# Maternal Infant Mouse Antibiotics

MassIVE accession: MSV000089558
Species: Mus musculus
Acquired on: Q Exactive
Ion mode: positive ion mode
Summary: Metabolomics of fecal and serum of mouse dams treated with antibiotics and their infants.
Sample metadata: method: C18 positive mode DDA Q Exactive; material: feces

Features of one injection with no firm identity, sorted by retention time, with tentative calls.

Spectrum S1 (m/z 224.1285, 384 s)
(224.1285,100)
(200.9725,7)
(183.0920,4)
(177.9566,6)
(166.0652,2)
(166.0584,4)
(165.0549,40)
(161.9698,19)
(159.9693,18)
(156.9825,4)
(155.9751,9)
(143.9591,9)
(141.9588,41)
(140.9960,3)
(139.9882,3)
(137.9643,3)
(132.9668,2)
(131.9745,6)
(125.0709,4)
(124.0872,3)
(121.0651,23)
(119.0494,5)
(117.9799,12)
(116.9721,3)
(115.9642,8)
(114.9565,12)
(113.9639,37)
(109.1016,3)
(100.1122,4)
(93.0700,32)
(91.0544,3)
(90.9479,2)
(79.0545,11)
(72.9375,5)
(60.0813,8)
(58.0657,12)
Ion formula C12H18NO3+; adduct and structure open.

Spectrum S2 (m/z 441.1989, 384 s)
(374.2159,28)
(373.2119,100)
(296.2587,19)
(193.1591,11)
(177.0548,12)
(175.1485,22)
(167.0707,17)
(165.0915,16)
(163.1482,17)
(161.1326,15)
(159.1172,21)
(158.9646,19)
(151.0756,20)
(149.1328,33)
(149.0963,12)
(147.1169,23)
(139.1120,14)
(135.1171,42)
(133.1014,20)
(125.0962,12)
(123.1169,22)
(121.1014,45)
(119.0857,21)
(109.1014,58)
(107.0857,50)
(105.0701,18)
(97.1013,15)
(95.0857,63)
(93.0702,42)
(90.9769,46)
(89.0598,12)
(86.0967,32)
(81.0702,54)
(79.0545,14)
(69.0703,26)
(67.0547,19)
Low-mass fragments fit 167.0707 C9H11O3+, 165.0915 C10H13O2+, 163.1482 C12H19+, 161.1326 C12H17+, 159.1172 C12H15+, 149.1328 C11H17+, 149.0963 C10H13O+, 147.1169 C11H15+, 139.1120 C9H15O+, 135.1171 C10H15+, 133.1014 C10H13+, 125.0962 C8H13O+, 123.1169 C9H15+, 119.0857 C9H11+, 109.1014 C8H13+, 107.0857 C8H11+, 105.0701 C8H9+, 97.1013 C7H13+, 95.0857 C7H11+, 93.0702 C7H9+, 89.0598 C4H9O2+, 86.0967 C5H12N+, 81.0702 C6H9+, 79.0545 C6H7+, 69.0703 C5H9+, 67.0547 C5H7+. No confident formula. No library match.

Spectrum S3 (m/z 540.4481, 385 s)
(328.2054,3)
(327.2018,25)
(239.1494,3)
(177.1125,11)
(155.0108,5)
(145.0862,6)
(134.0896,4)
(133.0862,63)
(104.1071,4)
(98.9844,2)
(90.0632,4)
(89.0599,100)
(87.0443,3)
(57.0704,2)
[M+NH4]+ of C28H58O8; a weak lead is CCCCCCCCCCCCCCOCCOCCOCCOCCOCCOCCOCCO or something close to it. Confidence 0.59.
Annotated peaks: 327.2018 C14H31O8+; 145.0862 C7H13O3+
Candidates for C28H58O8 [M+NH4]+, with the chance of each: CCCCCCCCCCCCCCOCCOCCOCCOCCOCCOCCOCCO: 0.59; none of these: 0.41

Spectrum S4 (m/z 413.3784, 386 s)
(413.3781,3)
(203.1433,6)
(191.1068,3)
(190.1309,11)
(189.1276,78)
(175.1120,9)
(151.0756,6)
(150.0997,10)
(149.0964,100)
[M+H-H2O]+ of C29H50O2; a weak lead is alpha-Tocopherol, Cc1c(C)c2c(c(C)c1O)CCC(C)(CCCC(C)CCCC(C)CCCC(C)C)O2 or something close to it. Confidence 0.61.
Annotated peaks: 413.3781 C29H49O+ (precursor); 203.1433 C14H19O+; 189.1276 C13H17O+; 175.1120 C12H15O+; 149.0964 C10H13O+
Candidates, with the chance of each: alpha-Tocopherol, Cc1c(C)c2c(c(C)c1O)CCC(C)(CCCC(C)CCCC(C)CCCC(C)C)O2 as [M+H-H2O]+: 0.61; 2,5,7,8-tetramethyl-2-(4,8,12-trimethyltridecyl)chromene, Cc1cc(C)c2c(c1C)OC(C)(CCCC(C)CCCC(C)CCCC(C)C)C=C2 as [M+H]+ (in silico): 0.04; 2-hexadecyl-2,5,7,8-tetramethyl-3,4-dihydrochromen-6-ol, CCCCCCCCCCCCCCCCC1(C)CCc2c(C)c(O)c(C)c(C)c2O1 as [M+H-H2O]+: 0.03; Cc1cc(C)c2c(c1C)OC(C)(CCCC(C)CCCC(C)CCCC(C)C)C(O)C2 as [M+H-H2O]+: 0.03; Cc1c(C)c2c(c(C)c1O)CC(C)(CCCC(C)CCCC(C)CCCC(C)C)OC2 as [M+H-H2O]+: 0.03; none of these: 0.26

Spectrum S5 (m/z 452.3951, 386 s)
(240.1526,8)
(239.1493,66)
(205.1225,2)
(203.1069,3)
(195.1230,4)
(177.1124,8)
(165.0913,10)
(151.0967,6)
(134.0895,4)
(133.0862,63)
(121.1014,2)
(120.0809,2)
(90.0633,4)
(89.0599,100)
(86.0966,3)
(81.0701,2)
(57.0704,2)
[M+NH4]+ of C24H50O6; probably CCCCCCCCCCCCCCOCCOCCOCCOCCOCCO or a near isomer. Class: Organooxygen compounds. Confidence 0.74.
Annotated peaks: 239.1493 C10H23O6+; 195.1230 C8H19O5+; 165.0913 C10H13O2+; 151.0967 C6H15O4+
Candidates for C24H50O6 [M+NH4]+, with the chance of each: CCCCCCCCCCCCCCOCCOCCOCCOCCOCCO: 0.74; none of these: 0.26

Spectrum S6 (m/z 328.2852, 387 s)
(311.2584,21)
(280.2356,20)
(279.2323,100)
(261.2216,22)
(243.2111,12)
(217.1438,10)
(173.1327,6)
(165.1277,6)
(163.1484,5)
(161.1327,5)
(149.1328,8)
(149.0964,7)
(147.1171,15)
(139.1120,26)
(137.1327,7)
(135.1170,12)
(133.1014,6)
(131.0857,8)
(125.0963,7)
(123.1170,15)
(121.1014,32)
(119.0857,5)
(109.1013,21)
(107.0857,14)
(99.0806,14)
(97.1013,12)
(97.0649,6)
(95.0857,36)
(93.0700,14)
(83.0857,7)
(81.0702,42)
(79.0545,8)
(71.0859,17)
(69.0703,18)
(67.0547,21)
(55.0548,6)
Tentatively the lipid FA 18:2;O methyl ester (C19H34O3, [M+NH4]+). Confidence 0.58.
Annotated peaks: 311.2584 C19H35O3+; 279.2323 C18H31O2+; 261.2216 C18H29O+; 243.2111 C18H27+; 173.1327 C13H17+; 165.1277 C11H17O+; 163.1484 C12H19+; 161.1327 C12H17+; 149.1328 C11H17+; 149.0964 C10H13O+; 147.1171 C11H15+; 139.1120 C9H15O+; 137.1327 C10H17+; 135.1170 C10H15+; 133.1014 C10H13+; 131.0857 C10H11+; 125.0963 C8H13O+; 123.1170 C9H15+; 119.0857 C9H11+; 109.1013 C8H13+; 107.0857 C8H11+; 99.0806 C6H11O+; 97.1013 C7H13+; 97.0649 C6H9O+; 95.0857 C7H11+; 93.0700 C7H9+; 83.0857 C6H11+; 81.0702 C6H9+; 79.0545 C6H7+; 71.0859 C5H11+; 69.0703 C5H9+; 67.0547 C5H7+; 55.0548 C4H7+

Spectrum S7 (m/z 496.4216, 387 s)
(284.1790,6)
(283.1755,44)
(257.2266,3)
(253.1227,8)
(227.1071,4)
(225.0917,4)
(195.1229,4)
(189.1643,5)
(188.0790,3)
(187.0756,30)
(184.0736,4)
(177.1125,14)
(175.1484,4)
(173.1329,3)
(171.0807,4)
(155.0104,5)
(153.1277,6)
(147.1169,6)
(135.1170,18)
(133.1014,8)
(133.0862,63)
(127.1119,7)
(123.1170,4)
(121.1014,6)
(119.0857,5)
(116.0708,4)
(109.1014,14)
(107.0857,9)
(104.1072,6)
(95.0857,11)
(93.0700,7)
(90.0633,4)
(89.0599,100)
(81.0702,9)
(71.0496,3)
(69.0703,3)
Ion C26H58NO7+, likely [M+NH4]+ of C26H54O7; structure open. This scan alone may not settle the call. Confidence 0.85.
Annotated peaks: 283.1755 C12H27O7+; 195.1229 C8H19O5+; 189.1643 C14H21+; 153.1277 C10H17O+; 147.1169 C11H15+; 135.1170 C10H15+; 133.1014 C10H13+; 127.1119 C8H15O+; 123.1170 C9H15+; 119.0857 C9H11+; 109.1014 C8H13+; 107.0857 C8H11+; 95.0857 C7H11+; 93.0700 C7H9+; 81.0702 C6H9+
Candidates for C26H54O7 [M+NH4]+, with the chance of each: 3,6,9,12,15,18-Hexaoxadotriacontan-1-ol, CCCCCCCCCCCCCCOCCOCCOCCOCCOCCOCCO: 0.28; CCCCCCCCCCCCC(C)OCCOCCOCCOCCOCCOCCO (in silico): 0.05; none of these: 0.67

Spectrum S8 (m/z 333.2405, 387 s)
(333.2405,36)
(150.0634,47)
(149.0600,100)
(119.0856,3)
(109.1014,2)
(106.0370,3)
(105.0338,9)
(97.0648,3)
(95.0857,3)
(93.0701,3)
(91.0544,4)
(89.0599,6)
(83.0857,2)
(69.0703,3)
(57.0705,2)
Tentative composition C19H34NaO3+. Another ion of the same compound would help confirm this.

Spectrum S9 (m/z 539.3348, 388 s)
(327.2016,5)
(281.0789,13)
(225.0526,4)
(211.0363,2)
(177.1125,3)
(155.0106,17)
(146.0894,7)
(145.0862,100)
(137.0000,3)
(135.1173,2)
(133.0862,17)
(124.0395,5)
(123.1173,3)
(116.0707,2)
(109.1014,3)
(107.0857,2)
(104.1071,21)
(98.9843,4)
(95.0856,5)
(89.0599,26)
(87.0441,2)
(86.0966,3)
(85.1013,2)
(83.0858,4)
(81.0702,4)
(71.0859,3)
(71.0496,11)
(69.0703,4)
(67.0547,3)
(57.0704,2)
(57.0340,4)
Tentative composition C26H52O9P+.
Annotated peaks: 281.0789 C10H18O7P+; 155.0106 C3H8O5P+; 145.0862 C7H13O3+; 133.0862 C6H13O3+; 98.9843 H4O4P+; 95.0856 C7H11+; 89.0599 C4H9O2+; 81.0702 C6H9+; 71.0496 C4H7O+; 69.0703 C5H9+

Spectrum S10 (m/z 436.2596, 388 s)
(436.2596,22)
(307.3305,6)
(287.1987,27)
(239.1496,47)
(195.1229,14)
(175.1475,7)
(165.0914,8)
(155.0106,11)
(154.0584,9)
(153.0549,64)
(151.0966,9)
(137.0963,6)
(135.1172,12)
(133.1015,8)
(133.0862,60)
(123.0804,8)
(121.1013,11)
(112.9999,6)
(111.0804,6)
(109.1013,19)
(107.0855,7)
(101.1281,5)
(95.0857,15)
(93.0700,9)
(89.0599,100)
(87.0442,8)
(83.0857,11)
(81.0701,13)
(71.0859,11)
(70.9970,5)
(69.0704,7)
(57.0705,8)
Low-mass fragments fit 165.0914 C10H13O2+, 153.0549 C8H9O3+, 151.0966 C6H15O4+, 137.0963 C9H13O+, 135.1172 C10H15+, 133.1015 C10H13+, 133.0862 C6H13O3+, 123.0804 C8H11O+, 111.0804 C7H11O+, 109.1013 C8H13+, 107.0855 C8H11+, 95.0857 C7H11+, 93.0700 C7H9+, 89.0599 C4H9O2+, 87.0442 C4H7O2+, 83.0857 C6H11+, 81.0701 C6H9+, 71.0859 C5H11+, 69.0704 C5H9+, 57.0705 C4H9+. No confident formula. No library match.

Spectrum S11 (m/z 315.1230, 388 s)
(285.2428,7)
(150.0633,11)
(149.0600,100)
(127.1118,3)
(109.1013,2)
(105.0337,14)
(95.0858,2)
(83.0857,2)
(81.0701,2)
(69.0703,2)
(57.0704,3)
[M+H]+ of C18H18O5, probably Diethylene glycol dibenzoate, O=C(OCCOCCOC(=O)c1ccccc1)c1ccccc1. Confidence 0.83.
Annotated peaks: 149.0600 C9H9O2+; 105.0337 C7H5O+ benzoyl
Candidates for C18H18O5 [M+H]+, with the chance of each: Diethylene glycol dibenzoate, O=C(OCCOCCOC(=O)c1ccccc1)c1ccccc1: 0.83; none of these: 0.17

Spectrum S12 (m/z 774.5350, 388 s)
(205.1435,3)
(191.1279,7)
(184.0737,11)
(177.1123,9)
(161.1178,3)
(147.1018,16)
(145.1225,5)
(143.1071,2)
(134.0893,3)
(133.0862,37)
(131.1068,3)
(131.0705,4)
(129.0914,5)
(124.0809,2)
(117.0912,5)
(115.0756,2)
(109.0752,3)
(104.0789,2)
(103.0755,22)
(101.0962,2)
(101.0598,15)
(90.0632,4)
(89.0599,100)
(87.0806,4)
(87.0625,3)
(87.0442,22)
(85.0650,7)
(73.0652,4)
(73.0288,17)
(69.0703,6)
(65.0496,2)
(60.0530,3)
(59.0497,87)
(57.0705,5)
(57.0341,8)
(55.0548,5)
Low-mass fragments fit 147.1018 C7H15O3+, 133.0862 C6H13O3+, 129.0914 C7H13O2+, 103.0755 C5H11O2+, 101.0598 C5H9O2+, 89.0599 C4H9O2+, 87.0442 C4H7O2+, 85.0650 C5H9O+, 73.0288 C3H5O2+, 69.0703 C5H9+, 59.0497 C3H7O+, 57.0341 C3H5O+, 55.0548 C4H7+. No confident formula. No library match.

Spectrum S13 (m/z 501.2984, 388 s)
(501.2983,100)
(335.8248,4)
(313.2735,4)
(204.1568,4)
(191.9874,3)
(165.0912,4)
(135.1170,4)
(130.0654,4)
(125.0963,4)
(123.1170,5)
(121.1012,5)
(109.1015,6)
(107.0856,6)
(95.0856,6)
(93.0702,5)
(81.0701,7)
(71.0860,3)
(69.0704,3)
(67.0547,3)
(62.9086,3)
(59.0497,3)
Ion C31H42NaO4+, likely [M+Na]+ of C31H42O4; structure open. Another ion of the same compound would help confirm this. Confidence 0.84.
Annotated peaks: 501.2983 C31H42NaO4+ (precursor); 313.2735 C19H37O3+; 165.0912 C10H13O2+; 135.1170 C10H15+; 125.0963 C8H13O+; 123.1170 C9H15+; 109.1015 C8H13+; 107.0856 C8H11+; 95.0856 C7H11+; 93.0702 C7H9+; 81.0701 C6H9+; 71.0860 C5H11+; 69.0704 C5H9+; 67.0547 C5H7+; 59.0497 C3H7O+

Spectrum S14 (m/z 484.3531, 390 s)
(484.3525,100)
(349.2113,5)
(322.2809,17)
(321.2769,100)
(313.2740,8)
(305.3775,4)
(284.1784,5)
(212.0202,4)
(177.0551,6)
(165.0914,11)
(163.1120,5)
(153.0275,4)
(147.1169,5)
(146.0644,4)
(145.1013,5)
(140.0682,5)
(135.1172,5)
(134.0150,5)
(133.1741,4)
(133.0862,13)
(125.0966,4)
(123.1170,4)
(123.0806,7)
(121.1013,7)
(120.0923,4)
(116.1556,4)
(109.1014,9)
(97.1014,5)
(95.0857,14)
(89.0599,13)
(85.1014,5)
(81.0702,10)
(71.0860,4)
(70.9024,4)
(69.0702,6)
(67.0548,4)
Low-mass fragments fit 165.0914 C10H13O2+, 163.1120 C11H15O+, 147.1169 C11H15+, 145.1013 C11H13+, 135.1172 C10H15+, 133.0862 C6H13O3+, 123.0806 C8H11O+, 109.1014 C8H13+, 95.0857 C7H11+, 89.0599 C4H9O2+, 81.0702 C6H9+, 69.0702 C5H9+. No confident formula. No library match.

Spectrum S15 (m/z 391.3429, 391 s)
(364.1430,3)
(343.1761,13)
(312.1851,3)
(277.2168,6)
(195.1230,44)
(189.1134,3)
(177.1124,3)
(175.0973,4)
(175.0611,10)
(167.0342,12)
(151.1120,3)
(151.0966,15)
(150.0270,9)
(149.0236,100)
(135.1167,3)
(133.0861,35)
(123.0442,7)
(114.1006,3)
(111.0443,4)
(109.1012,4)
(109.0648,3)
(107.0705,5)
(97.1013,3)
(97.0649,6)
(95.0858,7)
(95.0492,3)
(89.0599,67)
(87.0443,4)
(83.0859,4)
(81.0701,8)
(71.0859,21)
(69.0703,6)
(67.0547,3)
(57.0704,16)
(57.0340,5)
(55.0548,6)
Ion formula C22H47O5+; adduct and structure open. Confidence 0.98.
Annotated peaks: 195.1230 C8H19O5+; 175.0973 C8H15O4+; 151.0966 C6H15O4+; 111.0443 C6H7O2+; 107.0705 C4H11O3+; 97.0649 C6H9O+; 95.0858 C7H11+; 81.0701 C6H9+; 71.0859 C5H11+; 69.0703 C5H9+; 57.0704 C4H9+; 57.0340 C3H5O+; 55.0548 C4H7+

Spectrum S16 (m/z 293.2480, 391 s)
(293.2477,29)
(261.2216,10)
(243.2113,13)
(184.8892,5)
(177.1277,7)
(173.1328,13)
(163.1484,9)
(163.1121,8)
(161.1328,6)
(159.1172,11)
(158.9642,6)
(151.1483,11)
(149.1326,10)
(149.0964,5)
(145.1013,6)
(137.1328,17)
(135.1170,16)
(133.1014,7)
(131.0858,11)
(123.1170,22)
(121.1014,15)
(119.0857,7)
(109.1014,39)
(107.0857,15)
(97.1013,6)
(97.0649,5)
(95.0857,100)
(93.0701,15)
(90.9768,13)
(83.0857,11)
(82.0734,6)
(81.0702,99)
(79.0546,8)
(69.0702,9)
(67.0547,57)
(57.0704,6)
Tentatively the lipid FA 18:3 methyl ester (C19H32O2, [M+H]+). Confidence 0.84.
Annotated peaks: 293.2477 C19H33O2+ (precursor); 261.2216 C18H29O+; 243.2113 C18H27+; 177.1277 C12H17O+; 163.1484 C12H19+; 163.1121 C11H15O+; 161.1328 C12H17+; 159.1172 C12H15+; 151.1483 C11H19+; 149.1326 C11H17+; 149.0964 C10H13O+; 145.1013 C11H13+; 137.1328 C10H17+; 135.1170 C10H15+; 133.1014 C10H13+; 131.0858 C10H11+; 123.1170 C9H15+; 119.0857 C9H11+; 109.1014 C8H13+; 107.0857 C8H11+; 97.1013 C7H13+; 97.0649 C6H9O+; 95.0857 C7H11+; 93.0701 C7H9+; 83.0857 C6H11+; 81.0702 C6H9+; 79.0546 C6H7+; 69.0702 C5H9+; 67.0547 C5H7+; 57.0704 C4H9+
